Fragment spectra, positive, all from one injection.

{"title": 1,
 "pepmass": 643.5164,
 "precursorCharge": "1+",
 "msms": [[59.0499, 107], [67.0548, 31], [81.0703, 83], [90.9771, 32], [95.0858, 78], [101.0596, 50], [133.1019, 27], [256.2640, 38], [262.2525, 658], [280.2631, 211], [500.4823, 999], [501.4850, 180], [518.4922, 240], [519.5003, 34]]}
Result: Tentatively CCCCCCCCCC=CCCC=CC(O)C(COP(=O)(O)CCN)NC(=O)CCCCCCCCCCCCCCC or a related isomer (C36H71N2O5P, [M+H]+). tR 34.8 min.

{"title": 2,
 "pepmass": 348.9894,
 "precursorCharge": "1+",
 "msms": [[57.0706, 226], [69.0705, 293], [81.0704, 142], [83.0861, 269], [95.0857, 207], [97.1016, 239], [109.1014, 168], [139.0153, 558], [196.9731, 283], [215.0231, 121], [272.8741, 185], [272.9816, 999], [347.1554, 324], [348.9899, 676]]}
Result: Likely formula C9H18Cl3O4P ([M+Na]+, ion C9H18Cl3NaO4P+). tR 34.9 min.

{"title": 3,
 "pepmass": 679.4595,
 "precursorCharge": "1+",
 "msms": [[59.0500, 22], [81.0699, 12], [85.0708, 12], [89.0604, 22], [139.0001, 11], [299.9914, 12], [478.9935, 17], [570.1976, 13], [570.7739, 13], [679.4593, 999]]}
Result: Tentative composition C33H68NaO12+. This ion alone may not settle the call. tR 34.3 min.

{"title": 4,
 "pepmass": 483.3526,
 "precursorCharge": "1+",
 "msms": [[57.0342, 86, "C3H5O+"], [59.0499, 999, "C3H7O+"], [71.0860, 43, "C5H11+"], [83.0863, 16], [85.0289, 76, "C4H5O2+"], [89.0603, 81, "C4H9O2+"], [90.9771, 55], [101.0601, 212, "C5H9O2+"], [115.0755, 38], [117.0912, 210, "C6H13O2+"], [133.0860, 55, "C6H13O3+"], [311.2571, 65], [341.3057, 44, "C21H41O3+"], [342.3079, 76]]}
Result: [M+H]+ of C24H50O9; probably PPG (8), CC(O)COC(C)COC(C)COC(C)COC(C)COC(C)COC(C)COC(C)CO or a near isomer. (p = 0.80). tR 34.6 min.
Structure candidates for C24H50O9 [M+H]+, most likely first: PPG (8), CC(O)COC(C)COC(C)COC(C)COC(C)COC(C)COC(C)COC(C)CO, p=0.23; CC(O)COC(C)COC(C)COC(C)COCC(C)OCC(C)OCC(C)OCC(C)O, p=0.13; none of these, p=0.64

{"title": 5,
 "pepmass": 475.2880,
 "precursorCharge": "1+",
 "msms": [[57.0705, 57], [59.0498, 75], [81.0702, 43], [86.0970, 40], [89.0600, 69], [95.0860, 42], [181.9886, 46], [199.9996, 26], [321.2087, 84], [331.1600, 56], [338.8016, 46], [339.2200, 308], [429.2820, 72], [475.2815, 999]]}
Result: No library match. Formula: undetermined. Fragments with one fitting formula: 95.0860 C7H11+, 89.0600 C4H9O2+, 86.0970 C5H12N+, 81.0702 C6H9+, 59.0498 C3H7O+, 57.0705 C4H9+. tR 34.2 min.

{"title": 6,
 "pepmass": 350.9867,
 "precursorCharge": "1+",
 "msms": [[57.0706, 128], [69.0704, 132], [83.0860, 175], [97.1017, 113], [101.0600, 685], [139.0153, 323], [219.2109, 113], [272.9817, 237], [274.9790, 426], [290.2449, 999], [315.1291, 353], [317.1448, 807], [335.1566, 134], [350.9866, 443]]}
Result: Tentative composition C9H18Cl3NaO4P+. What was isolated is the M+2 isotope of that ion. tR 34.5 min.

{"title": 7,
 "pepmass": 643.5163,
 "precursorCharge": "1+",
 "msms": [[59.0499, 60, "C3H7O+"], [67.0549, 30], [81.0704, 73, "C6H9+"], [83.0861, 29], [89.0599, 29], [90.9770, 30], [95.0860, 67, "C7H11+"], [101.0603, 34], [109.1015, 32], [262.2530, 555, "C18H32N+"], [280.2634, 198, "C18H34NO+"], [500.4823, 999, "C34H62NO+"], [501.4856, 144], [518.4935, 224, "C34H64NO2+"]]}
Result: Tentatively CCCCCCCCCC=CCCC=CC(O)C(COP(=O)(O)CCN)NC(=O)CCCCCCCCCCCCCCC or a related isomer (C36H71N2O5P, [M+H]+). (p = 0.52). tR 34.4 min.
Structure candidates for C36H71N2O5P [M+H]+, most likely first: CCCCCCCCCC=CCCC=CC(O)C(COP(=O)(O)CCN)NC(=O)CCCCCCCCCCCCCCC, p=0.38; none of these, p=0.62

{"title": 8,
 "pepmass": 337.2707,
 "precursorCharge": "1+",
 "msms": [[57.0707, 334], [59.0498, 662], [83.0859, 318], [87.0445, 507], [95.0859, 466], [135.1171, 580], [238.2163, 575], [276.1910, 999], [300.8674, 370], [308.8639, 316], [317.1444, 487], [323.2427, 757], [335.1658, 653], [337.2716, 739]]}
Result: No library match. Formula: undetermined. Fragments with one fitting formula: 135.1171 C10H15+, 95.0859 C7H11+, 87.0445 C4H7O2+, 83.0859 C6H11+, 59.0498 C3H7O+. tR 34.7 min.

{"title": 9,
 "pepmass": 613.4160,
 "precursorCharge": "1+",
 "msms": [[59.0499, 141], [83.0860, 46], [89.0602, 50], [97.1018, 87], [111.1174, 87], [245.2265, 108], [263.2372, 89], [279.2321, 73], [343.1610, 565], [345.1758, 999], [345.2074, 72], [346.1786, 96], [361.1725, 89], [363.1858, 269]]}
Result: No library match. Formula: undetermined. Fragments with one fitting formula: 111.1174 C8H15+, 97.1018 C7H13+. tR 34.2 min.

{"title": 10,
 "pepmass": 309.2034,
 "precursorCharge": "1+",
 "msms": [[57.0343, 41, "C3H5O+"], [59.0499, 573, "C3H7O+"], [69.0705, 12], [95.0857, 10], [101.0598, 10], [107.0493, 18], [111.0418, 54, "C4H8NaO2+"], [111.1169, 33, "C8H15+"], [117.0912, 90, "C6H13O2+"], [149.0593, 19], [181.0857, 53], [221.1505, 59], [294.8352, 61], [309.2032, 999, "precursor"]]}
Result: [M+Na]+ of C16H30O4; best candidate, uncertain: 2,2,4-Trimethyl-1,3-pentadienol diisobutyrate, CC(C)C(=O)OCC(C)(C)C(OC(=O)C(C)C)C(C)C. (p = 0.52). tR 34.6 min.
Structure candidates for C16H30O4 [M+Na]+, most likely first: 2,2,4-Trimethyl-1,3-pentadienol diisobutyrate, CC(C)C(=O)OCC(C)(C)C(OC(=O)C(C)C)C(C)C, p=0.52; none of these, p=0.48

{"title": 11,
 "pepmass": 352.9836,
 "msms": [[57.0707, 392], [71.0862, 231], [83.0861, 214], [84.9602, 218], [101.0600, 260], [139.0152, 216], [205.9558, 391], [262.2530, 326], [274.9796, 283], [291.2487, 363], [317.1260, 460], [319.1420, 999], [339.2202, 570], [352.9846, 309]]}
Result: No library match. Formula: undetermined. Fragments with one fitting formula: 101.0600 C5H9O2+, 83.0861 C6H11+, 71.0862 C5H11+. tR 34.6 min.

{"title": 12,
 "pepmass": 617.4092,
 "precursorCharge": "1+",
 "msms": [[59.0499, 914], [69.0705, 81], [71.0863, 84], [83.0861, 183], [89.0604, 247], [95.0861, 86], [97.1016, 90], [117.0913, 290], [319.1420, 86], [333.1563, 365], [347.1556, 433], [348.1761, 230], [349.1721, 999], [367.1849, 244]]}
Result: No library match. Formula: undetermined. Fragments with one fitting formula: 117.0913 C6H13O2+, 97.1016 C7H13+, 95.0861 C7H11+, 89.0604 C4H9O2+, 83.0861 C6H11+, 69.0705 C5H9+. tR 34.2 min.

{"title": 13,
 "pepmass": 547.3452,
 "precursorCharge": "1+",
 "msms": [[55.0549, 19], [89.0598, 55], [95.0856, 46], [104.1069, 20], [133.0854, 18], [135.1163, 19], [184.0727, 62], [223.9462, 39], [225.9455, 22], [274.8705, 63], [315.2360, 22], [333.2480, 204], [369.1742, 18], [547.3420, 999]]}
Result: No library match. Formula: undetermined. Fragments with one fitting formula: 104.1069 C5H14NO+, 95.0856 C7H11+, 89.0598 C4H9O2+, 55.0549 C4H7+. tR 34.2 min.

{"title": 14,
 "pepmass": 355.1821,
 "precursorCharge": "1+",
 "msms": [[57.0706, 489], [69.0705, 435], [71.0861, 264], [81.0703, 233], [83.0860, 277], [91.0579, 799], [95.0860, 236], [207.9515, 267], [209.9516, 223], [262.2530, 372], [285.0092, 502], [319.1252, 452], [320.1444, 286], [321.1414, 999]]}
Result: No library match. Formula: undetermined. Fragments with one fitting formula: 95.0860 C7H11+, 83.0860 C6H11+, 81.0703 C6H9+, 71.0861 C5H11+, 69.0705 C5H9+. tR 34.6 min.

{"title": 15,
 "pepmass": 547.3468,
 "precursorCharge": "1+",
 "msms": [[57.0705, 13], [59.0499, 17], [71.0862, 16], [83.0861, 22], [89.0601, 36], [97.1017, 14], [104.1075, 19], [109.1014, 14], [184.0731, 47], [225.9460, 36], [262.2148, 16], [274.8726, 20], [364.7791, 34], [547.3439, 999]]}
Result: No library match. Formula: undetermined. Fragments with one fitting formula: 109.1014 C8H13+, 104.1075 C5H14NO+, 97.1017 C7H13+, 89.0601 C4H9O2+, 83.0861 C6H11+, 71.0862 C5H11+, 57.0705 C4H9+. tR 34.6 min.

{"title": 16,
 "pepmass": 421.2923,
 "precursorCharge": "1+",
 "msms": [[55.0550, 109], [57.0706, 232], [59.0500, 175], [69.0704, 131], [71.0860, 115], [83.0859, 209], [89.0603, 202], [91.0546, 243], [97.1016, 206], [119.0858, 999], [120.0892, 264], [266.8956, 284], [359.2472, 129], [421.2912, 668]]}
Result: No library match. Formula: undetermined. Fragments with one fitting formula: 119.0858 C9H11+, 97.1016 C7H13+, 91.0546 C7H7+, 89.0603 C4H9O2+, 83.0859 C6H11+, 71.0860 C5H11+, 69.0704 C5H9+. tR 34.6 min.

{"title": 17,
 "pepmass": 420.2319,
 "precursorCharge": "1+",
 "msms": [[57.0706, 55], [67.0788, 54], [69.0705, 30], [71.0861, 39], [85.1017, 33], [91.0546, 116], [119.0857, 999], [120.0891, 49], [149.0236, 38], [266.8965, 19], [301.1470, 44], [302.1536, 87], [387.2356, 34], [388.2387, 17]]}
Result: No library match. Formula: undetermined. Fragments with one fitting formula: 119.0857 C9H11+, 91.0546 C7H7+. tR 34.5 min.

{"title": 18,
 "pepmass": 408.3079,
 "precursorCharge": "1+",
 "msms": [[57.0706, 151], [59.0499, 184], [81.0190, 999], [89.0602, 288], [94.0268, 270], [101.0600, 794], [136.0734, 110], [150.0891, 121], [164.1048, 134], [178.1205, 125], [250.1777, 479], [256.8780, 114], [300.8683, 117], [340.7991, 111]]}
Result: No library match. Formula: undetermined. Fragments with one fitting formula: 101.0600 C5H9O2+, 89.0602 C4H9O2+. tR 34.8 min.

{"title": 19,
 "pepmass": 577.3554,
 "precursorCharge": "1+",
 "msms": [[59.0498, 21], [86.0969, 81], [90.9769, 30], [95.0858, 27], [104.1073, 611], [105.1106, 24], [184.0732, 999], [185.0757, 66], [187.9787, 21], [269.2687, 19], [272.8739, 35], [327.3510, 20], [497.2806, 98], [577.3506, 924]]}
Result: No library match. Formula: undetermined. Fragments with one fitting formula: 104.1073 C5H14NO+, 86.0969 C5H12N+. tR 34.9 min.

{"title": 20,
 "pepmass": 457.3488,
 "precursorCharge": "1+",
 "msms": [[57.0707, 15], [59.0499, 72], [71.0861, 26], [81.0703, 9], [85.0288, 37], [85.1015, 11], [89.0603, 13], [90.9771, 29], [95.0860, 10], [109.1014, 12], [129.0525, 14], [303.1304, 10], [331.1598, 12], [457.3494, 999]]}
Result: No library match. Formula: undetermined. Fragments with one fitting formula: 109.1014 C8H13+, 95.0860 C7H11+, 89.0603 C4H9O2+, 85.1015 C6H13+, 85.0288 C4H5O2+, 81.0703 C6H9+, 71.0861 C5H11+. tR 34.2 min.

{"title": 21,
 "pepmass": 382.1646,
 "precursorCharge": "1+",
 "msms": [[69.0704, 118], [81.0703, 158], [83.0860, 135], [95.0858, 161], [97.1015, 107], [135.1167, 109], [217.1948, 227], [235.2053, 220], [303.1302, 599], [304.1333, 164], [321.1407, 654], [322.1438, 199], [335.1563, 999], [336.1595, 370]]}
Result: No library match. Formula: undetermined. Fragments with one fitting formula: 135.1167 C10H15+, 97.1015 C7H13+, 95.0858 C7H11+, 83.0860 C6H11+, 81.0703 C6H9+, 69.0704 C5H9+. tR 34.3 min.

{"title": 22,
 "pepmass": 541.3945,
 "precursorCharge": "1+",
 "msms": [[57.0342, 67, "C3H5O+"], [57.0706, 22], [59.0499, 999, "C3H7O+"], [71.0862, 33], [89.0602, 117, "C4H9O2+"], [90.9771, 66], [101.0602, 196, "C5H9O2+"], [115.0759, 19], [117.0912, 208, "C6H13O2+"], [133.0859, 82, "C6H13O3+"], [175.1326, 19], [274.9524, 26], [495.0928, 59], [513.1010, 65]]}
Result: [M+H]+ of C27H56O10; best candidate, uncertain: PPG (9), CC(O)COC(C)COC(C)COC(C)COC(C)COC(C)COC(C)COC(C)COC(C)CO. Likely class: Organooxygen compounds. (p = 0.62). tR 34.3 min.
Structure candidates for C27H56O10 [M+H]+, most likely first: PPG (9), CC(O)COC(C)COC(C)COC(C)COC(C)COC(C)COC(C)COC(C)COC(C)CO, p=0.62; none of these, p=0.38

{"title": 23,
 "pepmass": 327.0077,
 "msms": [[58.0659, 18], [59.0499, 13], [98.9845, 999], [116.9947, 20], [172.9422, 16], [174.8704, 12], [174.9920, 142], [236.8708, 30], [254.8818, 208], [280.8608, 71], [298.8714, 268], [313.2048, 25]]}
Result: Tentative composition C9H19Cl3O4P+. Likely class: Organic phosphoric acids and derivatives. (p = 0.66). tR 34.4 min.
Structure candidates for C9H18Cl3O4P [M+H]+, most likely first: Tris(1-chloro-2-propyl)phosphate, CC(CCl)OP(=O)(OC(C)CCl)OC(C)CCl, p=0.22; none of these, p=0.78

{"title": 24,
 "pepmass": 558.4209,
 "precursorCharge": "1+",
 "msms": [[57.0341, 91, "C3H5O+"], [59.0499, 999, "C3H7O+"], [66.9919, 196], [89.0602, 45, "C4H9O2+"], [99.0804, 22], [115.0757, 77, "C6H11O2+"], [117.0911, 261, "C6H13O2+"], [133.0862, 29], [175.1329, 23], [264.8338, 25], [345.1746, 25], [362.7822, 86], [439.3389, 25], [469.9883, 22]]}
Result: [M+NH4]+ of C27H56O10; best candidate, uncertain: PPG (9), CC(O)COC(C)COC(C)COC(C)COC(C)COC(C)COC(C)COC(C)COC(C)CO. (p = 0.57). tR 34.6 min.
Structure candidates for C27H56O10 [M+NH4]+, most likely first: PPG (9), CC(O)COC(C)COC(C)COC(C)COC(C)COC(C)COC(C)COC(C)COC(C)CO, p=0.57; none of these, p=0.43

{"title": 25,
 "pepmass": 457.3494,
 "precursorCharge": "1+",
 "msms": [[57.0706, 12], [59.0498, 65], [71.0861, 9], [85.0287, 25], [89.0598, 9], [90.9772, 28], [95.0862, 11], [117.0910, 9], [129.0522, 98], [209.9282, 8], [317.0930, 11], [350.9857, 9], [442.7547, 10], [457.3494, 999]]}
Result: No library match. Formula: undetermined. Fragments with one fitting formula: 117.0910 C6H13O2+, 95.0862 C7H11+, 89.0598 C4H9O2+, 85.0287 C4H5O2+, 71.0861 C5H11+, 59.0498 C3H7O+. tR 34.6 min.

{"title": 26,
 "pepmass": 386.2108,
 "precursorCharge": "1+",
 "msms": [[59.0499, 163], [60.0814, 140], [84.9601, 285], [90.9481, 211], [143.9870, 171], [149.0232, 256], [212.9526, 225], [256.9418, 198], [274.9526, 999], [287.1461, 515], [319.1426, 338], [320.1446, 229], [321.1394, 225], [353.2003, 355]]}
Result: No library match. Formula: undetermined. Fragments with one fitting formula: 149.0232 C8H5O3+, 60.0814 C3H10N+. tR 34.2 min.

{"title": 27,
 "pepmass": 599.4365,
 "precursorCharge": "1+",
 "msms": [[57.0342, 63, "C3H5O+"], [59.0499, 999, "C3H7O+"], [86.0969, 49], [89.0600, 96, "C4H9O2+"], [90.9771, 39], [101.0602, 168, "C5H9O2+"], [104.1073, 399], [105.1107, 34], [117.0913, 226, "C6H13O2+"], [133.0856, 31], [146.9819, 97], [360.7899, 29], [539.3104, 218], [540.3109, 174]]}
Result: Tentatively CC(O)COC(C)COC(C)COC(C)COC(C)COCC(C)OCC(C)OCC(C)OCC(C)OCC(C)O or a related isomer (C30H62O11, [M+H]+). Likely class: Organooxygen compounds. (p = 0.51). tR 34.5 min.
Structure candidates for C30H62O11 [M+H]+, most likely first: PPG (10), CC(O)COC(C)COC(C)COC(C)COC(C)COC(C)COC(C)COC(C)COC(C)COC(C)CO, p=0.30; CC(O)COC(C)COC(C)COC(C)COC(C)COCC(C)OCC(C)OCC(C)OCC(C)OCC(C)O, p=0.09; none of these, p=0.61

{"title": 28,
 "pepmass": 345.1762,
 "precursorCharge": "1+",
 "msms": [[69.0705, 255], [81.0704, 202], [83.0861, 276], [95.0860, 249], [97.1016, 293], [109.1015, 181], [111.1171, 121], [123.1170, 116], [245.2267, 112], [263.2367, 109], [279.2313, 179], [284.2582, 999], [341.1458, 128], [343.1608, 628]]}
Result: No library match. Formula: undetermined. Fragments with one fitting formula: 123.1170 C9H15+, 111.1171 C8H15+, 109.1015 C8H13+, 97.1016 C7H13+, 95.0860 C7H11+, 83.0861 C6H11+, 81.0704 C6H9+, 69.0705 C5H9+. tR 34.4 min.

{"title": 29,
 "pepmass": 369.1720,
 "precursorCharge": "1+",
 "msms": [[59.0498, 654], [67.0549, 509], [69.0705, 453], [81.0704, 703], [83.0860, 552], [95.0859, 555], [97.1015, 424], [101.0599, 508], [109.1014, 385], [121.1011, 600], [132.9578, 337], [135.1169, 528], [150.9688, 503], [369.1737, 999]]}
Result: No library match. Formula: undetermined. Fragments with one fitting formula: 135.1169 C10H15+, 121.1011 C9H13+, 109.1014 C8H13+, 101.0599 C5H9O2+, 97.1015 C7H13+, 95.0859 C7H11+, 83.0860 C6H11+, 81.0704 C6H9+, 69.0705 C5H9+, 67.0549 C5H7+, 59.0498 C3H7O+. tR 34.3 min.

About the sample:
Organism or sample type: Bathymodiolus gladius
MS platform: Q Exactive
Study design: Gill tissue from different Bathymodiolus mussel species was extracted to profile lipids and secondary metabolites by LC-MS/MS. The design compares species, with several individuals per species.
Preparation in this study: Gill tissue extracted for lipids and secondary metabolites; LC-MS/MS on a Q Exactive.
Material: gill tissue
Project: Bathymodiolus comp
